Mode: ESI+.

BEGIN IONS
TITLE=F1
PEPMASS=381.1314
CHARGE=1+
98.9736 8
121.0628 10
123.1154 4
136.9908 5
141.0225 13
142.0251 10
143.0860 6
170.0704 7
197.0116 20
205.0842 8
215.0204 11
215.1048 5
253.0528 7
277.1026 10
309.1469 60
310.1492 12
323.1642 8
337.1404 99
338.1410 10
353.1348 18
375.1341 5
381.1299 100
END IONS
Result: Ion formula probably C20H22NaO6+. Eluted at 135 s.
Fragment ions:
- 121.0628 = C6H10NaO+
- 142.0251 = C6H6O4+•
- 143.0860 = C11H11+
- 205.0842 = C10H14NaO3+
- 215.1048 = C12H16NaO2+
- 277.1026 = C13H18NaO5+
- 337.1404 = C19H22NaO4+ loss of CO2
- 353.1348 = C19H22NaO5+ loss of CO
- 381.1299 = precursor

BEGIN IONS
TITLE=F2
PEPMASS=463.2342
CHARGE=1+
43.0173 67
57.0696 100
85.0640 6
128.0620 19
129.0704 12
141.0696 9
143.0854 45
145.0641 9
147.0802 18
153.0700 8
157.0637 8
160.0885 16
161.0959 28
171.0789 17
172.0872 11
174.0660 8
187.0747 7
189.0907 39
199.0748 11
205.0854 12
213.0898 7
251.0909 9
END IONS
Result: Fragments with one fitting formula: 143.0854 C11H11+, 141.0696 C11H9+, 129.0704 C10H9+, 57.0696 C4H9+, 43.0173 C2H3O+. Formula candidates: C26H31N4O4+ 0.33; C25H35O8+ 0.32. Eluted at 137 s.

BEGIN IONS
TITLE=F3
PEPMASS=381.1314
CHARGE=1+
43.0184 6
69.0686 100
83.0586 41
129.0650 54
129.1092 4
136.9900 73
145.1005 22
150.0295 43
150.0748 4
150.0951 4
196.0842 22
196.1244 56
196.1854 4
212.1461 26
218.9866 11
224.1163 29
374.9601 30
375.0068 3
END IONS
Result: Ion formula probably C20H22NaO6+. A better scan would help confirm this. Eluted at 139 s.

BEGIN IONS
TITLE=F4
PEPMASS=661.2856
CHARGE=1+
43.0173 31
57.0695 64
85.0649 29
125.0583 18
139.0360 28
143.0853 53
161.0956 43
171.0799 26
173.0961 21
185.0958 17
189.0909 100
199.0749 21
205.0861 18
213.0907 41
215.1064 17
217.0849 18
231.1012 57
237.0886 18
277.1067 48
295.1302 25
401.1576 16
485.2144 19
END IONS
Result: Fragments with one fitting formula: 143.0853 C11H11+, 85.0649 C5H9O+, 57.0695 C4H9+, 43.0173 C2H3O+. Eluted at 136 s.

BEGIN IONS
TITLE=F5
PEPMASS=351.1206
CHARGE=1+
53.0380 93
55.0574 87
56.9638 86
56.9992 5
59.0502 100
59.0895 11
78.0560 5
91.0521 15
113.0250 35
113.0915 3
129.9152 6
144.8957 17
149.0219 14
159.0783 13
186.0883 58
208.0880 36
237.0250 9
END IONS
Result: The ion is C19H20NaO5+. A better scan would help confirm this. Eluted at 140 s.

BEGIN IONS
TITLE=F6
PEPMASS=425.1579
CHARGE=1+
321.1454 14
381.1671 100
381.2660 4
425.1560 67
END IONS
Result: Ion formula probably C22H26NaO7+. A better scan would help confirm this. Eluted at 142 s.
Fragment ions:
- 321.1454 = C19H22NaO3+
- 381.1671 = C21H26NaO5+ loss of CO2
- 425.1560 = precursor

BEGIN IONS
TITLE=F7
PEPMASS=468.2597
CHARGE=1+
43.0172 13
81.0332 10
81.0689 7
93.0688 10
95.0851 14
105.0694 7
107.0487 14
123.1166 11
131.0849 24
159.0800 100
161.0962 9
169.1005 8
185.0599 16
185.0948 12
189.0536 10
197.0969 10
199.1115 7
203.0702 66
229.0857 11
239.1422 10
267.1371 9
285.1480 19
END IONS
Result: Likely formula C24H34O8 ([M+NH4]+, ion C24H38NO8+). A better scan would help confirm this. Eluted at 141 s.
Fragment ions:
- 43.0172 = C2H3O+
- 81.0332 = C5H5O+
- 81.0689 = C6H9+
- 93.0688 = C7H9+
- 95.0851 = C7H11+
- 105.0694 = C8H9+
- 107.0487 = C7H7O+
- 123.1166 = C9H15+
- 131.0849 = C10H11+
- 159.0800 = C11H11O+
- 161.0962 = C11H13O+
- 169.1005 = C13H13+
- 185.0599 = C12H9O2+
- 185.0948 = C13H13O+
- 189.0536 = C11H9O3+
- 199.1115 = C14H15O+
- 203.0702 = C12H11O3+
- 229.0857 = C14H13O3+
- 239.1422 = C17H19O+

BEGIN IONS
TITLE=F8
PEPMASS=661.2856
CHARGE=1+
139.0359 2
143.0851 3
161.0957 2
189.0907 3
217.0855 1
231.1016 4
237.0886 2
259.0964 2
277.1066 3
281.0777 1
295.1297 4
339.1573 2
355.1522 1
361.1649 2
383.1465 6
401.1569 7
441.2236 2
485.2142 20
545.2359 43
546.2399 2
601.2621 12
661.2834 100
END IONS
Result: Losses from the precursor: C2H4O2 to 601.2621. Fragments with one fitting formula: 143.0851 C11H11+. Eluted at 136 s.

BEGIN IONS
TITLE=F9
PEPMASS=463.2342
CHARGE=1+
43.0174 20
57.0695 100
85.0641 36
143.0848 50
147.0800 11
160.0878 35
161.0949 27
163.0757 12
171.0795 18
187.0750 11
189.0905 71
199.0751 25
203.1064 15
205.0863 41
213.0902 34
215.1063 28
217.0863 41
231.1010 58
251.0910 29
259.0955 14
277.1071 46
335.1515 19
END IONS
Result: Fragments with one fitting formula: 143.0848 C11H11+, 57.0695 C4H9+, 43.0174 C2H3O+. Formula candidates: C26H31N4O4+ 0.32; C25H35O8+ 0.23. Eluted at 136 s.

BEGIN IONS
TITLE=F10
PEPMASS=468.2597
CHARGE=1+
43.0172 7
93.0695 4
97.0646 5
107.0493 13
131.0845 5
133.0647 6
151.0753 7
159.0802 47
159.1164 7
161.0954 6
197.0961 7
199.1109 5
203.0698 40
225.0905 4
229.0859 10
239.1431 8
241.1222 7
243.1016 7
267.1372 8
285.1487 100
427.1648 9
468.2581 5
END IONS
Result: Likely formula C24H34O8 ([M+NH4]+, ion C24H38NO8+). A better scan would help confirm this. Eluted at 141 s.
Fragment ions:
- 43.0172 = C2H3O+
- 93.0695 = C7H9+
- 97.0646 = C6H9O+
- 107.0493 = C7H7O+
- 131.0845 = C10H11+
- 133.0647 = C9H9O+
- 151.0753 = C9H11O2+
- 159.0802 = C11H11O+
- 159.1164 = C12H15+
- 161.0954 = C11H13O+
- 197.0961 = C14H13O+
- 199.1109 = C14H15O+
- 203.0698 = C12H11O3+
- 225.0905 = C15H13O2+
- 229.0859 = C14H13O3+
- 239.1431 = C17H19O+
- 241.1222 = C16H17O2+
- 243.1016 = C15H15O3+
- 468.2581 = precursor

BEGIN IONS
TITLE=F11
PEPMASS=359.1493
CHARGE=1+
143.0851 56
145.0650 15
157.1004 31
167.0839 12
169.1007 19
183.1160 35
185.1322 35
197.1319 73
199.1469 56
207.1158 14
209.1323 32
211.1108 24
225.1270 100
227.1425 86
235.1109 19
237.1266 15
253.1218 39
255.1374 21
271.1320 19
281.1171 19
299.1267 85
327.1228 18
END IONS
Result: Likely formula C20H22O6 ([M+H]+, ion C20H23O6+). Eluted at 137 s.
Candidates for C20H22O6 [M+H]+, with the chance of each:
- C=C1CC23CC1CCC2C12OC(=O)C(C)(C4OC4C1=O)C2C3C(=O)OC, p=0.15
- something else, p=0.85
Fragment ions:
- 143.0851 = C11H11+
- 145.0650 = C10H9O+
- 157.1004 = C12H13+
- 169.1007 = C13H13+
- 183.1160 = C14H15+
- 185.1322 = C14H17+
- 197.1319 = C15H17+
- 199.1469 = C15H19+
- 207.1158 = C16H15+
- 209.1323 = C16H17+
- 211.1108 = C15H15O+
- 225.1270 = C16H17O+
- 227.1425 = C16H19O+
- 235.1109 = C17H15O+
- 237.1266 = C17H17O+
- 253.1218 = C17H17O2+
- 255.1374 = C17H19O2+
- 271.1320 = C17H19O3+ loss of C3H4O3
- 281.1171 = C18H17O3+ loss of C2H6O3
- 299.1267 = C18H19O4+ loss of C2H4O2
- 327.1228 = C19H19O5+ loss of CH4O

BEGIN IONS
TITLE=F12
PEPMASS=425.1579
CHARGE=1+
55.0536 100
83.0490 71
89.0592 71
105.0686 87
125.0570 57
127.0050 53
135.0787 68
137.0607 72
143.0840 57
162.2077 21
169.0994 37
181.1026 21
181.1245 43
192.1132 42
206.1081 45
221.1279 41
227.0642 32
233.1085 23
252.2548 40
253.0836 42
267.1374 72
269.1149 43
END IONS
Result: Ion formula probably C22H26NaO7+. A better scan would help confirm this. Eluted at 141 s.
Fragment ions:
- 55.0536 = C4H7+
- 83.0490 = C5H7O+
- 89.0592 = C4H9O2+
- 125.0570 = C5H10NaO2+
- 135.0787 = C7H12NaO+
- 192.1132 = C12H16O2+•
- 206.1081 = C16H14+•
- 253.0836 = C14H14NaO3+
- 267.1374 = C18H19O2+
- 269.1149 = C15H18NaO3+

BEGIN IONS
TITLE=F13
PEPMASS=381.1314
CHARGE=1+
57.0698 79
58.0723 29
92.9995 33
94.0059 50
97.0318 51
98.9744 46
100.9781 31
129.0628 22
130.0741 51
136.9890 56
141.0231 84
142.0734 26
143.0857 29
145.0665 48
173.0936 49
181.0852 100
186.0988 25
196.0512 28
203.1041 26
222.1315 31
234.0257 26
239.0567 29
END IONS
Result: Ion formula probably C20H22NaO6+. A better scan would help confirm this. Some main peaks are unassigned, so the spectrum may be mixed. Eluted at 135 s.

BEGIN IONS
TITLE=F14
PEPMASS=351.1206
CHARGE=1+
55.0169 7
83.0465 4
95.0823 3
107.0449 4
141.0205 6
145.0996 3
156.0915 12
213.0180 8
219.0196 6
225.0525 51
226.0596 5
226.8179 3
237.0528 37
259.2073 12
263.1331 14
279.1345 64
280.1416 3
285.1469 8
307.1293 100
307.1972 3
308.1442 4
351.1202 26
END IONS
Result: Ion formula probably C19H20NaO5+. Eluted at 140 s.
Fragment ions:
- 55.0169 = C3H3O+
- 225.0525 = C12H10NaO3+
- 279.1345 = C17H20NaO2+ loss of C2O3
- 307.1293 = C18H20NaO3+ loss of CO2
- 351.1202 = precursor

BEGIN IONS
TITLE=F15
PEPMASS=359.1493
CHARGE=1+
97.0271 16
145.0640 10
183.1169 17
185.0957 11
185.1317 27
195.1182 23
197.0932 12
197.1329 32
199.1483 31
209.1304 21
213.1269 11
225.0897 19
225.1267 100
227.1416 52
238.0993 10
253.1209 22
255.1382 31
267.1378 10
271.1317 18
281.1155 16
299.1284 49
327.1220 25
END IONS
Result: Likely formula C20H22O6 ([M+H]+, ion C20H23O6+). Eluted at 140 s.
Candidates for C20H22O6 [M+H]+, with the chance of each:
- C=C1CC23CC1CCC2C12OC(=O)C(C)(C4OC4C1=O)C2C3C(=O)OC, p=0.15
- something else, p=0.85
Fragment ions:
- 145.0640 = C10H9O+
- 183.1169 = C14H15+
- 185.0957 = C13H13O+
- 185.1317 = C14H17+
- 197.1329 = C15H17+
- 199.1483 = C15H19+
- 213.1269 = C15H17O+
- 225.0897 = C15H13O2+
- 225.1267 = C16H17O+
- 227.1416 = C16H19O+
- 238.0993 = C16H14O2+•
- 253.1209 = C17H17O2+
- 255.1382 = C17H19O2+
- 267.1378 = C18H19O2+ loss of C2H4O4
- 271.1317 = C17H19O3+ loss of C3H4O3
- 281.1155 = C18H17O3+ loss of C2H6O3
- 299.1284 = C18H19O4+ loss of C2H4O2
- 327.1220 = C19H19O5+ loss of CH4O

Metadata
Source: Thapsia garganica
Preparation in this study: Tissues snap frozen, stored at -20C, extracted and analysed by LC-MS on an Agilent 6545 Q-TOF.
Dataset: Thapsia Chemical Defense
